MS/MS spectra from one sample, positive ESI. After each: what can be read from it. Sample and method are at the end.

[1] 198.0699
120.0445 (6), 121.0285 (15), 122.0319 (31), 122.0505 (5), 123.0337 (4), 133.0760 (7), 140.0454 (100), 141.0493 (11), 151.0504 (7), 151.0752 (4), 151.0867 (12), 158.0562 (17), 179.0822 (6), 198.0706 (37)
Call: Likely formula C7H8N4O3 ([M+H]+, ion C7H9N4O3+). Likely class: Imidazopyrimidines. What was isolated is the M+1 isotope of that ion. RT = 48 s

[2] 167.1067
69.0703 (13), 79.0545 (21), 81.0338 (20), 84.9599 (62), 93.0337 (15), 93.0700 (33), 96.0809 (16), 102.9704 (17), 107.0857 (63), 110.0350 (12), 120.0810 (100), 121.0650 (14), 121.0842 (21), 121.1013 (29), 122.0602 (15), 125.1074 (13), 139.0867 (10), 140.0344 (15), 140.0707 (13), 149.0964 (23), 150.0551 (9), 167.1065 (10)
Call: Neutral losses: H2O to 149.0964, CH2O2 to 121.1013, C2H6O to 121.0650, C2H4O2 to 107.0857. Fragments with one fitting formula: 149.0964 C10H13O+, 125.1074 C7H13N2+, 121.1013 C9H13+, 120.0810 C8H10N+, 107.0857 C8H11+, 96.0809 C6H10N+, 93.0700 C7H9+, 81.0338 C5H5O+, 79.0545 C6H7+, 69.0703 C5H9+. Often a marker: 120.0810 (phenylalanine immonium); isomers are possible. RT = 48 s

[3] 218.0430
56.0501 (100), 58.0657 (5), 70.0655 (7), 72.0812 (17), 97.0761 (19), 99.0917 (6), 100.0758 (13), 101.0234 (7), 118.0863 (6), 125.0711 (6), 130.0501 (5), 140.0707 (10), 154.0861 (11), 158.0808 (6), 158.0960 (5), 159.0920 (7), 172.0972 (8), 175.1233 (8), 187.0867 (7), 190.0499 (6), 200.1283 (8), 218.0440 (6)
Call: Fragments with one fitting formula: 101.0234 C4H5O3+, 56.0501 C3H6N+. RT = 50 s

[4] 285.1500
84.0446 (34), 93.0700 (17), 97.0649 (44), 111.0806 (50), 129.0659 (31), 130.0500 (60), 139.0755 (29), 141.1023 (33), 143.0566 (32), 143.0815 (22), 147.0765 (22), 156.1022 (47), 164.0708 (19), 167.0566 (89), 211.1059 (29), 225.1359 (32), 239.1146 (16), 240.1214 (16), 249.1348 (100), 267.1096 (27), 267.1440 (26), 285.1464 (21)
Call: Fragments with one fitting formula: 93.0700 C7H9+, 84.0446 C4H6NO+. Often a marker: 84.0446 (glutamate or glutamine fragment); isomers are possible. RT = 51 s

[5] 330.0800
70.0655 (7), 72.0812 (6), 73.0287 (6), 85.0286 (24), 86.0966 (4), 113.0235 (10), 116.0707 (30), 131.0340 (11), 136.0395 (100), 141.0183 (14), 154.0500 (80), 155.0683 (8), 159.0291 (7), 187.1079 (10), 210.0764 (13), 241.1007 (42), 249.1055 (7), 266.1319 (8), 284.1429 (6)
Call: Likely formula C13H15NO9 ([M+H]+, ion C13H16NO9+). This scan alone may not settle the call. RT = 51 s.
Fragment ions: 210.0764 = C10H12NO4+ (C3H4O5 lost); 159.0291 = C6H7O5+ (C7H9NO4 lost); 154.0500 = C7H8NO3+ (C6H8O6 lost); 141.0183 = C6H5O4+ (C7H11NO5 lost); 136.0395 = C7H6NO2+ (C6H10O7 lost); 131.0340 = C5H7O4+ (C8H9NO5 lost); 116.0707 = C5H10NO2+; 113.0235 = C5H5O3+; 86.0966 = C5H12N+; 85.0286 = C4H5O2+; 73.0287 = C3H5O2+; 72.0812 = C4H10N+; 70.0655 = C4H8N+

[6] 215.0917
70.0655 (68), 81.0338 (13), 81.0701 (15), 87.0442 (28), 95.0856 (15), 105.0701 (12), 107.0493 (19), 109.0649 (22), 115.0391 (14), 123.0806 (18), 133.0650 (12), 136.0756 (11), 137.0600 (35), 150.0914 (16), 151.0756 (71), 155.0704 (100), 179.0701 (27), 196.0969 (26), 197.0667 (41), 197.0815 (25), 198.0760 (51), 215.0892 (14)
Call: Neutral losses: H2O to 197.0815, 2 H2O to 179.0701, C2H4O2 to 155.0704, CH2O2 + H2O to 151.0756. Fragments with one fitting formula: 115.0391 C5H7O3+, 105.0701 C8H9+, 95.0856 C7H11+, 87.0442 C4H7O2+, 81.0701 C6H9+, 81.0338 C5H5O+, 70.0655 C4H8N+. Often a marker: 70.0655 (proline immonium); isomers are possible. RT = 51 s

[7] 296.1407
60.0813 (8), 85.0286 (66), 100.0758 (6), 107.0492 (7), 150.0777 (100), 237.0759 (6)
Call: Fragments with one fitting formula: 85.0286 C4H5O2+, 60.0813 C3H10N+. Often a marker: 85.0286 (the acylcarnitine marker); isomers are possible. RT = 52 s

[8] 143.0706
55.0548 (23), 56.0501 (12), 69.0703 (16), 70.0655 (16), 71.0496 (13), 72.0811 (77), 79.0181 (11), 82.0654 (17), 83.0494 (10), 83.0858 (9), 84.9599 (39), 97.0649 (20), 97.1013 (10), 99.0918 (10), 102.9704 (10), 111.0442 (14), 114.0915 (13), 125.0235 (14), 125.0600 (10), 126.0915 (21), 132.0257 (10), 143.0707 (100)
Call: Neutral losses: CH4O to 111.0442, CH2O2 to 97.0649, C2H4O2 to 83.0494, C2H2O3 to 69.0703. Fragments with one fitting formula: 125.0600 C7H9O2+, 83.0858 C6H11+, 83.0494 C5H7O+, 82.0654 C5H8N+, 71.0496 C4H7O+, 70.0655 C4H8N+, 69.0703 C5H9+, 55.0548 C4H7+. Often a marker: 70.0655 (proline immonium); isomers are possible. RT = 53 s

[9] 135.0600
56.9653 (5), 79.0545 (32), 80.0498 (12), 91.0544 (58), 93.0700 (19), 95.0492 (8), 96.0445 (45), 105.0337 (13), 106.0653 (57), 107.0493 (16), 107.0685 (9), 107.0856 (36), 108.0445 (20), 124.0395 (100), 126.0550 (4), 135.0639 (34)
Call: No annotation. RT = 54 s

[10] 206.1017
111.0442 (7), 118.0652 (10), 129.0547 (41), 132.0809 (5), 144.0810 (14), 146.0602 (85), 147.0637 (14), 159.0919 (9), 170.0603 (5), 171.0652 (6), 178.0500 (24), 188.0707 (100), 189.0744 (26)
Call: The ion is C8H16NO5+. This scan alone may not settle the call. Some main peaks are unassigned, so the spectrum may be mixed. RT = 54 s

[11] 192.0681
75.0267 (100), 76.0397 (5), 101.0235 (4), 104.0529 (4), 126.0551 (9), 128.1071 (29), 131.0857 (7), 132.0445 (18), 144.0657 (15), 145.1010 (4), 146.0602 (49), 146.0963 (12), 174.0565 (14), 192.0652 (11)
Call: [M+H]+ of C7H13NO3S; best candidate, uncertain: N-acetyl-dl-methionine, CSCCC(NC(C)=O)C(=O)O. This scan alone may not settle the call. RT = 54 s.
Fragment ions: 144.0657 = C6H10NO3+ (CH4S lost); 128.1071 = C7H14NO+ (O2S lost); 126.0551 = C6H8NO2+ (CH6OS lost); 104.0529 = C4H10NS+ (C3H4O3 lost); 101.0235 = C4H5O3+ (C3H9NS lost); 76.0397 = C2H6NO2+ (C5H8OS lost); 75.0267 = C3H7S+ (C4H7NO3 lost)
Candidates for C7H13NO3S [M+H]+, with the chance of each: N-acetyl-dl-methionine, CSCCC(NC(C)=O)C(=O)O 0.50; none of these 0.50

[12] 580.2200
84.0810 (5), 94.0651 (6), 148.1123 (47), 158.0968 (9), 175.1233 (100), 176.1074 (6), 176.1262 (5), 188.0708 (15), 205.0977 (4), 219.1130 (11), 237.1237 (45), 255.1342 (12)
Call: Fragments with one fitting formula: 158.0968 C11H12N+, 148.1123 C10H14N+, 94.0651 C6H8N+. RT = 55 s

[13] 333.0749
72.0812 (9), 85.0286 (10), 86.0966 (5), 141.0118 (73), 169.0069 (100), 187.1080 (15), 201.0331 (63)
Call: [M+H]+ of C12H16N2O7S, probably COC(=O)Cc1cn(C2OC(CO)C(O)C2O)c(=S)[nH]c1=O. Likely class: Pyrimidine nucleosides. RT = 55 s.
Fragment ions: 201.0331 = C7H9N2O3S+ (piece *n1cc(CC(=O)OC)c(=O)[nH]c1=S); 187.1080 = C8H15N2O3+ (C4H2O4S lost); 169.0069 = C6H5N2O2S+ (C6H12O5 lost); 141.0118 = C5H5N2OS+ (C7H12O6 lost); 86.0966 = C5H12N+; 85.0286 = C4H5O2+; 72.0812 = C4H10N+
Candidates, with the chance of each: COC(=O)Cc1cn(C2OC(CO)C(O)C2O)c(=S)[nH]c1=O as [M+H]+ 0.74; COC(=O)CSc1[nH]c(=O)cc[n+]1C1OC(CO)C(O)C1O as [M+H]+ 0.04; none of these 0.22

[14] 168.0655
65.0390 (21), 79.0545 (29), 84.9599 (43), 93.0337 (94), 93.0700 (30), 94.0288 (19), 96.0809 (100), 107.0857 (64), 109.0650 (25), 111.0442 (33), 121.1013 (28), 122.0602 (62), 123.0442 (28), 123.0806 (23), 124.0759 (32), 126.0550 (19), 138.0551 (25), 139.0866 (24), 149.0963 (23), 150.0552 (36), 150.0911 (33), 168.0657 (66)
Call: Likely formula C8H9NO3 ([M+H]+, ion C8H10NO3+). RT = 55 s.
Fragment ions: 168.0657 = C8H10NO3+ (precursor); 150.0552 = C8H8NO2+ (H2O lost); 138.0551 = C7H8NO2+ (CH2O lost); 126.0550 = C6H8NO2+ (C2H2O lost); 124.0759 = C7H10NO+ (CO2 lost); 123.0442 = C7H7O2+ (CH3NO lost); 122.0602 = C7H8NO+ (CH2O2 lost); 111.0442 = C6H7O2+ (C2H3NO lost); 109.0650 = C7H9O+ (CHNO2 lost); 96.0809 = C6H10N+ (C2O3 lost); 94.0288 = C5H4NO+ (C3H6O2 lost); 93.0700 = C7H9+ (CHNO3 lost); 93.0337 = C6H5O+ (C2H5NO2 lost); 79.0545 = C6H7+ (C2H3NO3 lost); 65.0390 = C5H5+ (C3H5NO3 lost)

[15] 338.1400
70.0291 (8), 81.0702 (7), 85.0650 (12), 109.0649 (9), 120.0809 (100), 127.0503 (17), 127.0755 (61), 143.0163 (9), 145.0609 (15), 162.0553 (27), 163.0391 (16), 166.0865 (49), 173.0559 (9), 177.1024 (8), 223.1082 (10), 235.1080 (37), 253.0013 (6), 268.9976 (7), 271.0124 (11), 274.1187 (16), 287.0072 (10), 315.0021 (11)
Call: Fragments with one fitting formula: 173.0559 C6H9N2O4+, 145.0609 C5H9N2O3+, 127.0503 C5H7N2O2+, 120.0809 C8H10N+, 85.0650 C5H9O+, 81.0702 C6H9+, 70.0291 C3H4NO+. Often a marker: 120.0809 (phenylalanine immonium); isomers are possible. RT = 55 s

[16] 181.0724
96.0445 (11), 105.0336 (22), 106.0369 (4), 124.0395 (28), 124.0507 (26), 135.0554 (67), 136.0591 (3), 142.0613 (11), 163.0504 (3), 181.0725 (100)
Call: The ion is C7H9N4O2+. RT = 55 s

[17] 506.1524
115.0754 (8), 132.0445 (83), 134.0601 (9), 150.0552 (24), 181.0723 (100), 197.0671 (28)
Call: Ion formula probably C21H24N5O10+. RT = 56 s.
Fragment ions: 197.0671 = C7H9N4O3+; 181.0723 = C7H9N4O2+; 150.0552 = C8H8NO2+; 134.0601 = C8H8NO+; 132.0445 = C8H6NO+; 115.0754 = C6H11O2+
Candidates for C21H23N5O10 [M+H]+, with the chance of each: Cn1c(=O)c2c(ncn2CNc2ccccc2C(=O)OC2OC(C(=O)O)C(O)C(O)C2O)n(C)c1=O (in silico) 0.16; none of these 0.84

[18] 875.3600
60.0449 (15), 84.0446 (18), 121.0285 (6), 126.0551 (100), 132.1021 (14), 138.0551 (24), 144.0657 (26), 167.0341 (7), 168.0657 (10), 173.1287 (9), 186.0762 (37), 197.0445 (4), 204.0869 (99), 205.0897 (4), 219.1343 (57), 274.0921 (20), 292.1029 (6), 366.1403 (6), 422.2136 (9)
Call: Ion formula probably C34H59N4O22+. RT = 57 s.
Fragment ions: 366.1403 = C14H24NO10+; 292.1029 = C11H18NO8+; 274.0921 = C11H16NO7+; 219.1343 = C9H19N2O4+; 204.0869 = C8H14NO5+; 197.0445 = C9H9O5+; 186.0762 = C8H12NO4+; 173.1287 = C8H17N2O2+; 168.0657 = C8H10NO3+; 167.0341 = C8H7O4+; 144.0657 = C6H10NO3+; 138.0551 = C7H8NO2+; 132.1021 = C6H14NO2+; 126.0551 = C6H8NO2+; 121.0285 = C7H5O2+; 84.0446 = C4H6NO+; 60.0449 = C2H6NO+

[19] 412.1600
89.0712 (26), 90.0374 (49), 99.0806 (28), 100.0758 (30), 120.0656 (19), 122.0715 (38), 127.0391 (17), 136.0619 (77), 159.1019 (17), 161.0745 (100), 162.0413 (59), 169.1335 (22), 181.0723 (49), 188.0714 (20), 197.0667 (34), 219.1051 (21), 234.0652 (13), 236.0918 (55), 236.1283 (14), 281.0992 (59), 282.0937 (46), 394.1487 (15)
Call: Neutral losses: H2O to 394.1487, C6H8O6 to 236.1283. Fragments with one fitting formula: 159.1019 C8H15O3+, 120.0656 C4H10NO3+, 89.0712 C3H9N2O+. RT = 57 s

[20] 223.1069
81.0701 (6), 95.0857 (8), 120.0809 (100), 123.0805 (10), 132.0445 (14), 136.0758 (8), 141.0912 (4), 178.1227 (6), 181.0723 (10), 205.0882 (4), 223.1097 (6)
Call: Likely formula C11H14N2O3 ([M+H]+, ion C11H15N2O3+). This scan alone may not settle the call. RT = 57 s.
Fragment ions: 223.1097 = C11H15N2O3+ (precursor); 141.0912 = C8H13O2+ (C3H2N2O lost); 136.0758 = C8H10NO+ (C3H5NO2 lost); 132.0445 = C8H6NO+ (C3H9NO2 lost); 123.0805 = C8H11O+ (C3H4N2O2 lost); 120.0809 = C8H10N+ (C3H5NO3 lost); 95.0857 = C7H11+ (C4H4N2O3 lost); 81.0701 = C6H9+ (C5H6N2O3 lost)

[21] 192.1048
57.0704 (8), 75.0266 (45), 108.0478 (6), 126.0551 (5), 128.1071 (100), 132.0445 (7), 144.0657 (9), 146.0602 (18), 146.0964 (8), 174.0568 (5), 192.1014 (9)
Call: Likely formula C8H17NO2S ([M+H]+, ion C8H18NO2S+). RT = 58 s.
Fragment ions: 128.1071 = C7H14NO+ (CH4OS lost); 108.0478 = C3H10NOS+ (C5H8O lost); 75.0266 = C3H7S+ (C5H11NO2 lost); 57.0704 = C4H9+ (C4H9NO2S lost)

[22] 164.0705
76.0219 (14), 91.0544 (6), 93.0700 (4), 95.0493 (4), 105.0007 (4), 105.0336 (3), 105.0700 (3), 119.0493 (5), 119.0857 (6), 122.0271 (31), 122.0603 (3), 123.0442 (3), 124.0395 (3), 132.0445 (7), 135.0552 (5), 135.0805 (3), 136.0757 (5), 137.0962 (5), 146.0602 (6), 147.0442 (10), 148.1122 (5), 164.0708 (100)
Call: The ion is C9H10NO2+. RT = 58 s

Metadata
Organism or sample type: Homo sapiens
Mass spectrometer: Q Exactive
Method: C18 positive ESI, Q Exactive
Clinical group: healthy
Material: urine
Extract: methanol
Dataset: Amerindians UrbanizationGradient
